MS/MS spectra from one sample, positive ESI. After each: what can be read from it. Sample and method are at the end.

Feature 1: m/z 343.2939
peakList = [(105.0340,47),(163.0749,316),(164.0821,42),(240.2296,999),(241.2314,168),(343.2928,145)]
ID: Composition C19H39N2O3+; not identified further. This scan alone may not settle the call. Some main peaks are unassigned, so the spectrum may be mixed. Observed at 4.6 min.

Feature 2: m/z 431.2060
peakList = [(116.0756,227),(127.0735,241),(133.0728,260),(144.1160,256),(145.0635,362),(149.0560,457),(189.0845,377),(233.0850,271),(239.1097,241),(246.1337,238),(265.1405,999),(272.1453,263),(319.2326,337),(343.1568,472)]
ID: Formula: undetermined. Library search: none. Observed at 5.3 min.

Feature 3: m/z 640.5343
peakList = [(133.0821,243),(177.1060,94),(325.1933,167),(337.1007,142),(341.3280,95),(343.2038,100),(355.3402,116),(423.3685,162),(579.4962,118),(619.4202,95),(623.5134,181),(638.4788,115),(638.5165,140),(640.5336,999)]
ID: Best ion formula, uncertain: C34H74NO9+. This scan alone may not settle the call. Observed at 8.5 min.

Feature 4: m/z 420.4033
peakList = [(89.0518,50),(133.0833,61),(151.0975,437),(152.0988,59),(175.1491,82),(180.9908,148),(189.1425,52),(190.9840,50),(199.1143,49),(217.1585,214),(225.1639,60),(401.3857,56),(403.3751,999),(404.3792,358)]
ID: Best ion formula, uncertain: C24H54NO4+. Another ion of the same compound would help confirm this. Estimated probability 0.71. Observed at 8.6 min.
Peak assignments: 151.0975 C6H15O4+ | 175.1491 C13H19+ | 403.3751 C24H51O4+

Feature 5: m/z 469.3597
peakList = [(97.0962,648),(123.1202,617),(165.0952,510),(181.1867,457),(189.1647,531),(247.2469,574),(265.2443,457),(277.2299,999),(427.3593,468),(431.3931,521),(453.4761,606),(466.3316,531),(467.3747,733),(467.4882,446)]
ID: Best ion formula, uncertain: C29H50NaO3+. Another ion of the same compound would help confirm this. Some main peaks are unassigned, so the spectrum may be mixed. Observed at 8.7 min.

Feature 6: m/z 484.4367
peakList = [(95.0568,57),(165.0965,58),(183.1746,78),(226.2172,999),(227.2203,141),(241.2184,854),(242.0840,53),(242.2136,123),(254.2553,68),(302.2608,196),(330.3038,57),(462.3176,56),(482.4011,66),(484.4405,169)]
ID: Candidate ion formulas, none certain: C29H58NO4+ (score 0.68, explains 56%). If right, neutral C29H57NO4, [M+H]+. Assuming C29H58NO4+: fragment formulas: 330.3038 C19H40NO3+, 242.2136 C14H28NO2+, 241.2184 C15H29O2+, 226.2172 C14H28NO+, 183.1746 C12H23O+. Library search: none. Observed at 8.9 min.

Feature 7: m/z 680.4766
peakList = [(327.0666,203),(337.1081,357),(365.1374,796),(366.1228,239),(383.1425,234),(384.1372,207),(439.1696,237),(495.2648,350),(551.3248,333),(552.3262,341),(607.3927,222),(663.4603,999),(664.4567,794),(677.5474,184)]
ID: Best ion formula, uncertain: C42H67NO4P+. This scan alone may not settle the call. Estimated probability 0.79. Observed at 9.0 min.
Peak assignments: 366.1228 C21H21NO3P+ | 383.1425 C22H24O4P+ | 384.1372 C21H23NO4P+ | 495.2648 C30H40O4P+ | 551.3248 C34H48O4P+ | 552.3262 C33H47NO4P+ | 607.3927 C38H56O4P+ | 663.4603 C42H64O4P+ | 664.4567 C41H63NO4P+

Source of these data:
Species: Homo sapiens
MS platform: maXis
Clinical group: deceased
Material: skin swab
Extract: 80% methanol
Method: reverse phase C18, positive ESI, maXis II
Treatment: decomposition of donor body outdoors
Dataset: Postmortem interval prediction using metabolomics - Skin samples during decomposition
